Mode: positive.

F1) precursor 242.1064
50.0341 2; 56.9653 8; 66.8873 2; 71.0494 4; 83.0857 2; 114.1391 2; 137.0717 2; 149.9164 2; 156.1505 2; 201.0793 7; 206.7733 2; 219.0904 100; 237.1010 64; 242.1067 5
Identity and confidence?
Reads as metal adduct ion. Observed at 4.7 min.

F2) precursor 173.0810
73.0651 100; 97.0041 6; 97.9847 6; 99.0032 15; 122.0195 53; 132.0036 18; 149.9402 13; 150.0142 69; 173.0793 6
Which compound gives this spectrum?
Composition C8H13O4+; not identified further. A better scan would help confirm this. Some main peaks are unassigned, so the spectrum may be mixed. Observed at 3.9 min.

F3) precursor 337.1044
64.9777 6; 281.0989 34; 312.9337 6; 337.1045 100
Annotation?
Ion formula probably C18H18NaO5+. A better scan would help confirm this. Observed at 4.5 min.

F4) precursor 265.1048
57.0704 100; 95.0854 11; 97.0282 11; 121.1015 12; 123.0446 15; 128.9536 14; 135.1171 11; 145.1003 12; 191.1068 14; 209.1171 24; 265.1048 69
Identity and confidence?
C12H18NaO5+; most likely C12H18O5 as [M+Na]+. No structure assigned. A better scan would help confirm this. Observed at 4.8 min.
Peak assignments: 265.1048 C12H18NaO5+ (precursor); 191.1068 C12H15O2+; 145.1003 C11H13+; 135.1171 C10H15+; 123.0446 C7H7O2+; 121.1015 C9H13+; 97.0282 C5H5O2+; 95.0854 C7H11+; 57.0704 C4H9+

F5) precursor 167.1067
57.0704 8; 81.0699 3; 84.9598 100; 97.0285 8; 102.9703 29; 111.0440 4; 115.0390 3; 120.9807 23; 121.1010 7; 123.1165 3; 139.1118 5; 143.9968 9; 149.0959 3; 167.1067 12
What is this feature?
Composition C10H15O2+; not identified further. Some main peaks are unassigned, so the spectrum may be mixed. Observed at 4.8 min.

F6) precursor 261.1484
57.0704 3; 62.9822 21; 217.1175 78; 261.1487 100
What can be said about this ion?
Composition C16H21O3+; not identified further. A better scan would help confirm this. Observed at 4.7 min.

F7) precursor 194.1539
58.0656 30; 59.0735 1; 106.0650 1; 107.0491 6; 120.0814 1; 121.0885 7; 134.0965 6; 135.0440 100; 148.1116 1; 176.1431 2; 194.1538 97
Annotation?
Composition C12H20NO+; not identified further. Observed at 4.5 min.

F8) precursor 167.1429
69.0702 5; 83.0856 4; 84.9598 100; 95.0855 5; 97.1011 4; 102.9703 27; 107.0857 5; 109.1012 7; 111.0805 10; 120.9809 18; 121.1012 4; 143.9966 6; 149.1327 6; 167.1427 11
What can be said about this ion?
Composition C11H19O+; not identified further. Some main peaks are unassigned, so the spectrum may be mixed. Observed at 4.4 min.

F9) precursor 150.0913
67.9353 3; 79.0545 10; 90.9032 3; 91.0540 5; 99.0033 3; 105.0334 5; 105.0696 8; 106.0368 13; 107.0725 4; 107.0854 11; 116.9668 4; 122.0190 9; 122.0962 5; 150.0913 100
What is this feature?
C9H12NO+; most likely C9H11NO as [M+H]+. No structure assigned. Observed at 3.3 min.
Peak assignments: 150.0913 C9H12NO+ (precursor); 122.0962 C8H12N+; 107.0854 C8H11+; 107.0725 C7H9N+•; 105.0696 C8H9+; 105.0334 C7H5O+; 91.0540 C7H7+; 79.0545 C6H7+

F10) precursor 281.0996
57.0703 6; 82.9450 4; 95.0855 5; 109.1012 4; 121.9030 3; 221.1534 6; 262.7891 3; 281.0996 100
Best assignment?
Ion formula probably C10H13N6O4+. The call may need more than this one scan. Observed at 4.6 min.

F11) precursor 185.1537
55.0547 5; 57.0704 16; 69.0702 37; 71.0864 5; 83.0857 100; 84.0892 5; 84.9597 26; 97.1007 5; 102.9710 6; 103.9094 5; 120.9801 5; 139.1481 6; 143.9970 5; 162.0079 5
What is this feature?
C11H21O2+; most likely C11H20O2 as [M+H]+. No structure assigned. Observed at 4.0 min.
Structure candidates for C11H20O2 [M+H]+, most likely first: 6E-Nonenyl acetate, CCC=CCCCCCOC(C)=O: 0.05; 3,7-dimethyloct-6-en-1-yl formate, CC(C)=CCCC(C)CCOC=O: 0.05; other: 0.90
Peak assignments: 139.1481 C10H19+; 97.1007 C7H13+; 83.0857 C6H11+; 71.0864 C5H11+; 69.0702 C5H9+; 57.0704 C4H9+; 55.0547 C4H7+

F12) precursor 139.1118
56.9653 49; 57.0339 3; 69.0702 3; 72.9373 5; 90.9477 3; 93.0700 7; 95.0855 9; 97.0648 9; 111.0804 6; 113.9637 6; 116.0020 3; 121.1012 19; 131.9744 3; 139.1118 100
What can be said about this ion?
Composition C9H15O+; not identified further. Observed at 4.2 min.

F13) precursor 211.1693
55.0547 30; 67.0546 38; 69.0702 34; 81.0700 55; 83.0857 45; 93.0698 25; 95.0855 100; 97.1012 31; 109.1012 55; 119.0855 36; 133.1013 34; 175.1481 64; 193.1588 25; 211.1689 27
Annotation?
Likely the lipid FA 13:1;O (C13H24O3, [M+H-H2O]+). Observed at 4.7 min.
Peak assignments: 211.1689 C13H23O2+ (precursor); 193.1588 C13H21O+; 175.1481 C13H19+; 133.1013 C10H13+; 109.1012 C8H13+; 97.1012 C7H13+; 95.0855 C7H11+; 93.0698 C7H9+; 83.0857 C6H11+; 81.0700 C6H9+; 69.0702 C5H9+; 67.0546 C5H7+; 55.0547 C4H7+

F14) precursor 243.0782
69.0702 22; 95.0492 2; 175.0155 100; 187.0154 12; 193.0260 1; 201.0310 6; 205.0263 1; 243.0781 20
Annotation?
C11H16O4P+; most likely C11H15O4P as [M+H]+. No structure assigned. Likely class: Organic phosphoric acids and derivatives. Observed at 4.3 min.
Structure candidates for C11H15O4P [M+H]+, most likely first: CC1(C)COP(=O)(Oc2ccccc2)OC1: 0.49; CC1(C)CCOP(=O)(Oc2ccccc2)O1: 0.08; CC1CC(C)OP(=O)(Oc2ccccc2)O1: 0.03; other: 0.40
Peak assignments: 243.0781 C11H16O4P+ (precursor); 201.0310 C8H10O4P+; 187.0154 C7H8O4P+; 175.0155 C6H8O4P+; 69.0702 C5H9+

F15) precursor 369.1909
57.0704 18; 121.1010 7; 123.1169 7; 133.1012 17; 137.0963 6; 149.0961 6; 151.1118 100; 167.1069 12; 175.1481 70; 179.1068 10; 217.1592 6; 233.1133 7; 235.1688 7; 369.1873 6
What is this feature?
C19H29O7+; most likely C19H28O7 as [M+H]+. No structure assigned. Observed at 4.6 min.
Peak assignments: 369.1873 C19H29O7+ (precursor); 235.1688 C15H23O2+; 217.1592 C15H21O+; 179.1068 C11H15O2+; 175.1481 C13H19+; 167.1069 C10H15O2+; 151.1118 C10H15O+; 149.0961 C10H13O+; 137.0963 C9H13O+; 133.1012 C10H13+; 123.1169 C9H15+; 121.1010 C9H13+; 57.0704 C4H9+

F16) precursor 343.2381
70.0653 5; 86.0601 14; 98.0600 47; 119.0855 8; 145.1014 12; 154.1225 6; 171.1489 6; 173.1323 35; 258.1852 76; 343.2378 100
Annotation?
Ion formula probably C21H31N2O2+. A better scan would help confirm this. Observed at 4.9 min.
Peak assignments: 343.2378 C21H31N2O2+ (precursor); 258.1852 C17H24NO+; 173.1323 C13H17+; 171.1489 C9H19N2O+; 154.1225 C9H16NO+; 145.1014 C11H13+; 119.0855 C9H11+; 98.0600 C5H8NO+; 86.0601 C4H8NO+; 70.0653 C4H8N+

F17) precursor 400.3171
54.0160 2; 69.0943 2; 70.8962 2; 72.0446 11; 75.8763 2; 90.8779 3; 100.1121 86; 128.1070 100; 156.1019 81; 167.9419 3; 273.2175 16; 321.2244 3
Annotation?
C21H42N3O4+; most likely C21H41N3O4 as [M+H]+. No structure assigned. Observed at 3.9 min.
Peak assignments: 273.2175 C14H29N2O3+; 156.1019 C8H14NO2+; 128.1070 C7H14NO+; 100.1121 C6H14N+; 72.0446 C3H6NO+

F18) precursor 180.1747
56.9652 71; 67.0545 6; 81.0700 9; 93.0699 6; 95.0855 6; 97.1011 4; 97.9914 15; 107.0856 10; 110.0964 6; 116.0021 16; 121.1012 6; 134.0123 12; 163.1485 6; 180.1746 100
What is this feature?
Composition C12H22N+; not identified further. A better scan would help confirm this. Some main peaks are unassigned, so the spectrum may be mixed. Observed at 4.4 min.

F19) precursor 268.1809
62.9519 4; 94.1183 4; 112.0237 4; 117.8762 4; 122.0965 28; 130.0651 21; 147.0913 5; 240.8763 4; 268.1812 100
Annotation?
C17H22N3+; most likely C17H21N3 as [M+H]+. No structure assigned. Observed at 4.0 min.
Structure candidates for C17H21N3 [M+H]+, most likely first: 1,2-bis(4-ethylphenyl)guanidine, CCc1ccc(N=C(N)Nc2ccc(CC)cc2)cc1: 0.14; 4-(1,3-dimethyl-2H-benzimidazol-2-yl)-N,N-dimethylaniline, CN(C)c1ccc(C2N(C)c3ccccc3N2C)cc1: 0.03; CNc1ccc(C(=N)c2ccc(NC)c(C)c2)cc1C: 0.03; 1,2-bis(3-ethylphenyl)guanidine, CCc1cccc(N=C(N)Nc2cccc(CC)c2)c1: 0.03; other: 0.77
Peak assignments: 268.1812 C17H22N3+ (precursor); 147.0913 C9H11N2+; 130.0651 C9H8N+; 122.0965 C8H12N+

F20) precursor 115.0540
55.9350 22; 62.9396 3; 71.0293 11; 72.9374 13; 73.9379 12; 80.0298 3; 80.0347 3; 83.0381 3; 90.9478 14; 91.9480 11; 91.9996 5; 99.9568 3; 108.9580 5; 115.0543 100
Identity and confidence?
Reads as inorganic or metal-containing ion. A better scan would help confirm this. Observed at 4.4 min.

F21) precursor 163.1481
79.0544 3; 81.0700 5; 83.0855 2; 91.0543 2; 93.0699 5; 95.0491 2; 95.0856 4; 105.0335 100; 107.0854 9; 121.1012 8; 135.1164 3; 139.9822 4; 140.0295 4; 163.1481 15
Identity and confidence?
Composition C12H19+; not identified further. Possibly formed in the source. Some main peaks are unassigned, so the spectrum may be mixed. Observed at 4.4 min.

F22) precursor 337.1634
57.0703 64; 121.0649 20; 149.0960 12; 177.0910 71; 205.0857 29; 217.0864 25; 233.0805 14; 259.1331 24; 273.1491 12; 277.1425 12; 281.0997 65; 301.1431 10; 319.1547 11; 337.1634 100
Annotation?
C18H25O6+; most likely C18H24O6 as [M+H]+. No structure assigned. Observed at 4.5 min.
Peak assignments: 337.1634 C18H25O6+ (precursor); 319.1547 C18H23O5+; 301.1431 C18H21O4+; 277.1425 C16H21O4+; 273.1491 C17H21O3+; 259.1331 C16H19O3+; 233.0805 C13H13O4+; 217.0864 C13H13O3+; 205.0857 C12H13O3+; 177.0910 C11H13O2+; 149.0960 C10H13O+; 121.0649 C8H9O+; 57.0703 C4H9+

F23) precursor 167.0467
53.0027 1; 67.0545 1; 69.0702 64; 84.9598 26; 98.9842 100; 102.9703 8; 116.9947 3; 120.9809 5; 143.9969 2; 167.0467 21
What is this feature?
Ranked ion formulas (unconfirmed): C5H12O4P+, score 0.70. The first would be C5H11O4P as [M+H]+. Assuming C5H12O4P+: peaks explained: 98.9842 H4O4P+, 69.0702 C5H9+. Precursor loses C5H8 to 98.9842, H3PO4 to 69.0702. Observed at 3.3 min.

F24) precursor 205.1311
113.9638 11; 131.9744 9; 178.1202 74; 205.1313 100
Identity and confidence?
C10H18N2NaO+; most likely C10H18N2O as [M+Na]+. No structure assigned. Observed at 3.4 min.
Peak assignments: 205.1313 C10H18N2NaO+ (precursor); 178.1202 C9H17NNaO+

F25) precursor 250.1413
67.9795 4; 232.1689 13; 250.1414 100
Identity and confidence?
Ion formula probably C12H21NNaO3+. This ion alone may not settle the call. Observed at 3.4 min.

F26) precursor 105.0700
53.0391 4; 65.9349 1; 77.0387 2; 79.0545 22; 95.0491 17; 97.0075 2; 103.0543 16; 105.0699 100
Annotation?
Composition C8H9+; not identified further. Possibly formed in the source. Observed at 4.4 min.

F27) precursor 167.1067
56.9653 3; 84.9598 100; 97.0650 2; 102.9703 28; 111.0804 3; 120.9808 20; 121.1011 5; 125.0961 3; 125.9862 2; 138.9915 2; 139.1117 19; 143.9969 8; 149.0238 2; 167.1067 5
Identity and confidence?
Composition C10H15O2+; not identified further. Some main peaks are unassigned, so the spectrum may be mixed. Observed at 4.1 min.

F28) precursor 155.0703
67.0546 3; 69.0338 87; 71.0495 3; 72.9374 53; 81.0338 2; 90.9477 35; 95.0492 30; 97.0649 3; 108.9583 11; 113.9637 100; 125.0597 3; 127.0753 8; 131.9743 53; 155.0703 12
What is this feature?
Composition C8H11O3+; not identified further. A better scan would help confirm this. Some main peaks are unassigned, so the spectrum may be mixed. Observed at 4.6 min.

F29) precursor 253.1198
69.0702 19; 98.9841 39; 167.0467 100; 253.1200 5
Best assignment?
Ion formula probably C10H22O5P+. Likely class: Organic phosphoric acids and derivatives. Observed at 3.3 min.
Structure candidates for C10H21O5P [M+H]+, most likely first: CC(C)(CO)COP1(=O)OCC(C)(C)CO1 (in silico): 0.14; CCC(OP1(=O)OCC(C)(C)CO1)C(C)O: 0.07; other: 0.79
Peak assignments: 253.1200 C10H22O5P+ (precursor); 167.0467 C5H12O4P+; 98.9841 H4O4P+; 69.0702 C5H9+

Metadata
Source given for the study: environmental samples
Acquired on: Q Exactive
Method: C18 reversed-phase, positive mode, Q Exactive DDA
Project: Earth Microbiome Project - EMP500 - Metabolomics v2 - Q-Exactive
